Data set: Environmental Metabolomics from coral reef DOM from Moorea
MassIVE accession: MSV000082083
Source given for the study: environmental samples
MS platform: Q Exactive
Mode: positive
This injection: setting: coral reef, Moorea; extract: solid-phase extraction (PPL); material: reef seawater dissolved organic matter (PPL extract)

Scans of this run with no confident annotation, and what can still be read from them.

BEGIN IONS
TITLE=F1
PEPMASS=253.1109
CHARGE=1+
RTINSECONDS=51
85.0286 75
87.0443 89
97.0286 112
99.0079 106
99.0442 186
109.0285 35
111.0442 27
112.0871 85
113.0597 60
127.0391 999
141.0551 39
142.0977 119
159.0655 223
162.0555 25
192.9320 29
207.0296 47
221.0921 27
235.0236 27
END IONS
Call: Tentative composition C10H21O5S+. Another ion of the same compound would help confirm this. (p = 0.72).
Assigned peaks: m/z 159.0655 C7H11O4+ (loss of C3H10OS); m/z 127.0391 C6H7O3+; m/z 113.0597 C6H9O2+; m/z 99.0442 C5H7O2+; m/z 99.0079 C4H3O3+; m/z 97.0286 C5H5O2+; m/z 87.0443 C4H7O2+; m/z 85.0286 C4H5O2+

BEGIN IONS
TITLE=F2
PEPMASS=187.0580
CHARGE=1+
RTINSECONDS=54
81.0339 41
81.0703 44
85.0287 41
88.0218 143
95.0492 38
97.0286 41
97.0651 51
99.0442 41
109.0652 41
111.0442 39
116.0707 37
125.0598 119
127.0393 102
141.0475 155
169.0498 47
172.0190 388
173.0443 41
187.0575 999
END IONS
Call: Ion C6H12NaO5+, likely [M+Na]+ of C6H12O5; structure open.

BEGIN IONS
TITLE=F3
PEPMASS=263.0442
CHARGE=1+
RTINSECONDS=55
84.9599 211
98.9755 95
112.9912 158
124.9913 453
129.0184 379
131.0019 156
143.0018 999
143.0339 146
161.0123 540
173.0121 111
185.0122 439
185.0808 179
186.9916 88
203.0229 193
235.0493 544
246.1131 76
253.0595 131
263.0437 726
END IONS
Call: Reads as calcium adduct ion (CaC8H15O7+). (p = 0.76)

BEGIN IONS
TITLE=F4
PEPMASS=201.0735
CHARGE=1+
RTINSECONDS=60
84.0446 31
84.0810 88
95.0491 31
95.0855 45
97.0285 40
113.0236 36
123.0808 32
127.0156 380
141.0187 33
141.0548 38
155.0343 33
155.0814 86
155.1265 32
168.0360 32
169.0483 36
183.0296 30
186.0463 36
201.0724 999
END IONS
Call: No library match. Formula: undetermined. By mass alone: 155.0814 C7H11N2O2+, 155.0343 C7H7O4+, 141.0187 C6H5O4+, 84.0446 C4H6NO+.

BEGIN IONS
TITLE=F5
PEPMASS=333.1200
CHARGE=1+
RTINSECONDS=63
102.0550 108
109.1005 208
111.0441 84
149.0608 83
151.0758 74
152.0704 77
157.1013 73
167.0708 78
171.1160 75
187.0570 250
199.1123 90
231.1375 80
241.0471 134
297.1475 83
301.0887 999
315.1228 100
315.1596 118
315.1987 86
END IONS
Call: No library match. Formula: undetermined. By mass alone: 167.0708 C9H11O3+, 157.1013 C12H13+, 152.0704 C8H10NO2+, 151.0758 C9H11O2+, 111.0441 C6H7O2+, 102.0550 C4H8NO2+.

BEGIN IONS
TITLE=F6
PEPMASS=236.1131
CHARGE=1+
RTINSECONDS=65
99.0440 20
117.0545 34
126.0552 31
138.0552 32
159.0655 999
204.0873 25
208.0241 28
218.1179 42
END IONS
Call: Likely triacetin, CC(=O)OCC(COC(C)=O)OC(C)=O (C9H14O6, [M+NH4]+). (p = 0.80).
Assigned peaks: m/z 159.0655 C7H11O4+ (loss of C2H7NO2)
Candidates for C9H14O6 [M+NH4]+, with the chance of each: 80% triacetin, CC(=O)OCC(COC(C)=O)OC(C)=O; 4% 1,1-diacetyloxypropan-2-yl acetate, CC(=O)OC(C)C(OC(C)=O)OC(C)=O; 16% other

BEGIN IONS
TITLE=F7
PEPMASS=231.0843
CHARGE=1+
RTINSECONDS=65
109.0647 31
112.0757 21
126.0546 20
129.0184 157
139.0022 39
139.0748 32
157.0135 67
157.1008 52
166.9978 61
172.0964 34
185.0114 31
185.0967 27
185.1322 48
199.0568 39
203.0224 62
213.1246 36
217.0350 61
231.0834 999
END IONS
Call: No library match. Formula: undetermined. By mass alone: 157.0135 C6H5O5+, 112.0757 C6H10NO+, 109.0647 C7H9O+.

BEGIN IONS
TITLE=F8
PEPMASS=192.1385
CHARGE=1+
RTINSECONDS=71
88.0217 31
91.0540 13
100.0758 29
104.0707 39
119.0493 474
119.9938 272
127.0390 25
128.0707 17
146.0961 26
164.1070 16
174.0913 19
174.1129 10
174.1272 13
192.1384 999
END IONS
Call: The ion is C12H18NO+. This scan alone may not settle the call. (p = 0.98).
Assigned peaks: m/z 192.1384 C12H18NO+ precursor; m/z 146.0961 C10H12N+ (loss of C2H6O); m/z 119.0493 C8H7O+ (loss of C4H11N); m/z 100.0758 C5H10NO+ (loss of C7H8)

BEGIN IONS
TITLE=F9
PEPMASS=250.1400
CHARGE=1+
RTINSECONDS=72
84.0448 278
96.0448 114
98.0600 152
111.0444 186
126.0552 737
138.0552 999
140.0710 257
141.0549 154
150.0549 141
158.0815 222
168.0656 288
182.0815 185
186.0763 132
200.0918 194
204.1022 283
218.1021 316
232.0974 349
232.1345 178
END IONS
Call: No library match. Formula: undetermined. By mass alone: 158.0815 C7H12NO3+, 141.0549 C7H9O3+, 140.0710 C7H10NO2+, 126.0552 C6H8NO2+, 111.0444 C6H7O2+, 98.0600 C5H8NO+, 96.0448 C5H6NO+, 84.0448 C4H6NO+.

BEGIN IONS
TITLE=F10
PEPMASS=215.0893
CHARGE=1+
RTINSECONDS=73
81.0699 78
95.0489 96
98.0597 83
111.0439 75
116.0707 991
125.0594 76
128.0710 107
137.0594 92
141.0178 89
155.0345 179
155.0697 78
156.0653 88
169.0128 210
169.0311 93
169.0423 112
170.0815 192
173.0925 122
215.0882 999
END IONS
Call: Tentative composition C8H16NaO5+. This scan alone may not settle the call.

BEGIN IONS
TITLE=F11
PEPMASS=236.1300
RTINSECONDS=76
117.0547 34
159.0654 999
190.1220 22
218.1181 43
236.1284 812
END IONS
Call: Tentative composition C13H18NO3+.

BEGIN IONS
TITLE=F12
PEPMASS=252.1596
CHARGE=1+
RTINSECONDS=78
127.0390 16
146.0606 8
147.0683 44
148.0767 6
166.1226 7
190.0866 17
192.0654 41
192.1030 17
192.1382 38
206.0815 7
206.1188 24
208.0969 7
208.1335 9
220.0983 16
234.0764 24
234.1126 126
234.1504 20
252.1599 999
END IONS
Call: Tentative composition C14H22NO3+.

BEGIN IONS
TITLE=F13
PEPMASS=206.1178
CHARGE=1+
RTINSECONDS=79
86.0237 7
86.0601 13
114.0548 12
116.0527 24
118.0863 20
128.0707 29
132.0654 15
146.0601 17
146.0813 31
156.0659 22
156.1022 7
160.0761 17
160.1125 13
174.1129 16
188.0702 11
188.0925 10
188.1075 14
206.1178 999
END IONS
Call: Tentative composition C12H16NO2+. (p = 0.71).
Assigned peaks: m/z 206.1178 C12H16NO2+ precursor; m/z 188.1075 C12H14NO+ (loss of H2O); m/z 160.1125 C11H14N+ (loss of CH2O2); m/z 160.0761 C10H10NO+ (loss of C2H6O); m/z 156.1022 C8H14NO2+ (loss of C4H2); m/z 146.0601 C9H8NO+ (loss of C3H8O); m/z 128.0707 C6H10NO2+ (loss of C6H6); m/z 118.0863 C5H12NO2+ (loss of C7H4); m/z 114.0548 C5H8NO2+ (loss of C7H8); m/z 86.0601 C4H8NO+; m/z 86.0237 C3H4NO2+

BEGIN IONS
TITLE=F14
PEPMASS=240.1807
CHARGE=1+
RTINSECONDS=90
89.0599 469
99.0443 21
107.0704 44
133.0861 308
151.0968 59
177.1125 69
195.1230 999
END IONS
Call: Likely 3,6,9,12-Tetraoxatetradecan-1-ol, CCOCCOCCOCCOCCO (C10H22O5, [M+NH4]+). (p = 0.73).
Assigned peaks: m/z 195.1230 C8H19O5+ (loss of C2H7N); m/z 177.1125 C8H17O4+ (loss of C2H9NO); m/z 151.0968 C6H15O4+ (loss of C4H11NO); m/z 107.0704 C4H11O3+; m/z 89.0599 C4H9O2+
Candidates for C10H22O5 [M+NH4]+, with the chance of each: 73% 3,6,9,12-Tetraoxatetradecan-1-ol, CCOCCOCCOCCOCCO; 27% other

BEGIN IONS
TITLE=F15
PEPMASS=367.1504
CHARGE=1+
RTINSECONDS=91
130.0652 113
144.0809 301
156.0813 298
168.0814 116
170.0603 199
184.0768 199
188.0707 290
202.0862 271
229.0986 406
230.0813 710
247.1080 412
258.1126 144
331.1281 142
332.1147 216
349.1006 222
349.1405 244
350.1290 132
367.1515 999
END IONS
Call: Tentatively Tryptophan 2-C-mannoside, NC(Cc1c(C2OC(CO)C(O)C(O)C2O)[nH]c2ccccc12)C(=O)O (C17H22N2O7, [M+H]+). (p = 0.58).
Assigned peaks: m/z 367.1515 C17H23N2O7+ precursor; m/z 349.1405 C17H21N2O6+ (loss of H2O); m/z 258.1126 C15H16NO3+; m/z 247.1080 C13H15N2O3+; m/z 230.0813 C13H12NO3+; m/z 202.0862 C12H12NO2+; m/z 188.0707 C11H10NO2+; m/z 184.0768 C12H10NO+; m/z 170.0603 C11H8NO+; m/z 168.0814 C12H10N+; m/z 156.0813 C11H10N+; m/z 144.0809 C10H10N+; m/z 130.0652 C9H8N+
Candidates for C17H22N2O7 [M+H]+, with the chance of each: 58% Tryptophan 2-C-mannoside, NC(Cc1c(C2OC(CO)C(O)C(O)C2O)[nH]c2ccccc12)C(=O)O; 10% O=C(O)C1Cc2c([nH]c3ccccc23)C(C(O)C(O)C(O)C(O)CO)N1; 6% 1-beta-D-Glucopyranosyl-L-tryptophan, NC(Cc1cn(C2OC(CO)C(O)C(O)C2O)c2ccccc12)C(=O)O; 26% other

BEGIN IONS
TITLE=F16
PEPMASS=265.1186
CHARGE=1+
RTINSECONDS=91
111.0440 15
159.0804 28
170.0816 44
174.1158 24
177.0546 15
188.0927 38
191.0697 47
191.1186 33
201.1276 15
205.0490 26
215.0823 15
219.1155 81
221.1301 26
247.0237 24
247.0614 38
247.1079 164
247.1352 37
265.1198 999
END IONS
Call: Ion C13H17N2O4+, likely [M+H]+ of C13H16N2O4; structure open. (p = 0.72).
Assigned peaks: m/z 265.1198 C13H17N2O4+ precursor; m/z 247.1079 C13H15N2O3+ (loss of H2O); m/z 215.0823 C12H11N2O2+ (loss of CH6O2); m/z 205.0490 C11H9O4+ (loss of C2H8N2); m/z 191.1186 C11H15N2O+ (loss of C2H2O3); m/z 191.0697 C11H11O3+ (loss of C2H6N2O); m/z 188.0927 C8H14NO4+ (loss of C5H3N); m/z 177.0546 C10H9O3+ (loss of C3H8N2O); m/z 174.1158 C11H14N2+•; m/z 170.0816 C8H12NO3+ (loss of C5H5NO); m/z 159.0804 C11H11O+; m/z 111.0440 C6H7O2+

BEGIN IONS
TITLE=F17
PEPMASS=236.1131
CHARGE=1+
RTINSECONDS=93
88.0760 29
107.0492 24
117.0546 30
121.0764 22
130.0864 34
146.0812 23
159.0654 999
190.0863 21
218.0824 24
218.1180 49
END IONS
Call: Likely triacetin, CC(=O)OCC(COC(C)=O)OC(C)=O (C9H14O6, [M+NH4]+). (p = 0.81).
Assigned peaks: m/z 159.0654 C7H11O4+ (loss of C2H7NO2)
Candidates for C9H14O6 [M+NH4]+, with the chance of each: 81% triacetin, CC(=O)OCC(COC(C)=O)OC(C)=O; 4% 1,1-diacetyloxypropan-2-yl acetate, CC(=O)OC(C)C(OC(C)=O)OC(C)=O; 15% other

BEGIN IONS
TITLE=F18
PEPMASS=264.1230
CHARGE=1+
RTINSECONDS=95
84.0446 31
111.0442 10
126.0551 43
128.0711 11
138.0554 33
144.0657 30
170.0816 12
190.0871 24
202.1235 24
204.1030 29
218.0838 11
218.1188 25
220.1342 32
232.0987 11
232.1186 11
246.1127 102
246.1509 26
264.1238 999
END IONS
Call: The ion is C14H18NO4+. This scan alone may not settle the call. (p = 0.95).
Assigned peaks: m/z 264.1238 C14H18NO4+ precursor; m/z 246.1127 C14H16NO3+ (loss of H2O); m/z 220.1342 C13H18NO2+ (loss of CO2); m/z 218.1188 C13H16NO2+ (loss of CH2O2); m/z 204.1030 C12H14NO2+ (loss of C2H4O2); m/z 202.1235 C13H16NO+ (loss of CH2O3); m/z 190.0871 C11H12NO2+ (loss of C3H6O2); m/z 170.0816 C8H12NO3+ (loss of C6H6O); m/z 144.0657 C6H10NO3+; m/z 138.0554 C7H8NO2+; m/z 128.0711 C6H10NO2+; m/z 126.0551 C6H8NO2+; m/z 111.0442 C6H7O2+; m/z 84.0446 C4H6NO+

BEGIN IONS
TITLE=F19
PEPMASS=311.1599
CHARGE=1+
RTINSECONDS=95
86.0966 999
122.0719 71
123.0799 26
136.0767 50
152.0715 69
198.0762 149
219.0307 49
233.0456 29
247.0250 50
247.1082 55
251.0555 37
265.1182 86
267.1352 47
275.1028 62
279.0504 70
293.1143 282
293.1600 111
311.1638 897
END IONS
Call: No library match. Formula candidates: C15H23N2O5+ (40% of fragment height). By mass alone: 86.0966 C5H12N+.

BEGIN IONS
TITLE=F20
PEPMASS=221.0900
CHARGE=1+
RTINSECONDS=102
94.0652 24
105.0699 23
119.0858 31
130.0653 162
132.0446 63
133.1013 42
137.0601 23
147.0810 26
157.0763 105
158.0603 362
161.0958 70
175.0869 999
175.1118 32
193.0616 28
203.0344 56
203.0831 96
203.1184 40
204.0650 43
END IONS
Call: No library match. Formula: undetermined.

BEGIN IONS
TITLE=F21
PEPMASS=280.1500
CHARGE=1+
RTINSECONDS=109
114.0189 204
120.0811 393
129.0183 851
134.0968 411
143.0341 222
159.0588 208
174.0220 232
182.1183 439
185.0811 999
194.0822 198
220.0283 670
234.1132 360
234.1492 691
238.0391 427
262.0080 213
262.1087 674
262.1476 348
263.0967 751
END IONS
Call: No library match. Formula: undetermined. By mass alone: 134.0968 C9H12N+, 129.0183 C5H5O4+, 120.0811 C8H10N+.

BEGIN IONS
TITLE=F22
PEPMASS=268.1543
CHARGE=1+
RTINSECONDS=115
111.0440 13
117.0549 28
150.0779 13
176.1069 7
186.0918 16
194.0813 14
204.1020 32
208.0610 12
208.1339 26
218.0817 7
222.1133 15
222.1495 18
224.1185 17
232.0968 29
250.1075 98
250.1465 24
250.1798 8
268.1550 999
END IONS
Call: Tentative composition C14H22NO4+.

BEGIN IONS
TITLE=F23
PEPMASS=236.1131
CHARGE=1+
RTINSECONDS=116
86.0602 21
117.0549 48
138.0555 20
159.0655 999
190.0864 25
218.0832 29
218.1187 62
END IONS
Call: Likely triacetin, CC(=O)OCC(COC(C)=O)OC(C)=O (C9H14O6, [M+NH4]+). (p = 0.82).
Assigned peaks: m/z 159.0655 C7H11O4+ (loss of C2H7NO2); m/z 117.0549 C5H9O3+
Candidates for C9H14O6 [M+NH4]+, with the chance of each: 82% triacetin, CC(=O)OCC(COC(C)=O)OC(C)=O; 4% 1,1-diacetyloxypropan-2-yl acetate, CC(=O)OC(C)C(OC(C)=O)OC(C)=O; 14% other

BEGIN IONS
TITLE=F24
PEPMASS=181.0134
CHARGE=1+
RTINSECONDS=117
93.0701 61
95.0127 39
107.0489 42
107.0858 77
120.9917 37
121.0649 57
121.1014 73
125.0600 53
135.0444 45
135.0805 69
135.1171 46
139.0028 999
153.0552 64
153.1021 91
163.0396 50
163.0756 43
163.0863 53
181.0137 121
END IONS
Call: Tentative composition C8H5O5+. (p = 0.72)

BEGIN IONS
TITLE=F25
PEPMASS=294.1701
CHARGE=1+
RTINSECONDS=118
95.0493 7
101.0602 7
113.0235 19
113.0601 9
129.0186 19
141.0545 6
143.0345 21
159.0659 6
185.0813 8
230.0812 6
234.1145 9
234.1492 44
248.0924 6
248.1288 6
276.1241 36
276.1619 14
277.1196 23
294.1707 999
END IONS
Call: Tentative composition C16H24NO4+. (p = 0.81).
Assigned peaks: m/z 294.1707 C16H24NO4+ precursor; m/z 248.1288 C14H18NO3+ (loss of C2H6O); m/z 234.1492 C14H20NO2+ (loss of C2H4O2); m/z 185.0813 C9H13O4+; m/z 159.0659 C7H11O4+; m/z 143.0345 C6H7O4+; m/z 141.0545 C7H9O3+; m/z 129.0186 C5H5O4+; m/z 113.0601 C6H9O2+; m/z 113.0235 C5H5O3+; m/z 101.0602 C5H9O2+; m/z 95.0493 C6H7O+
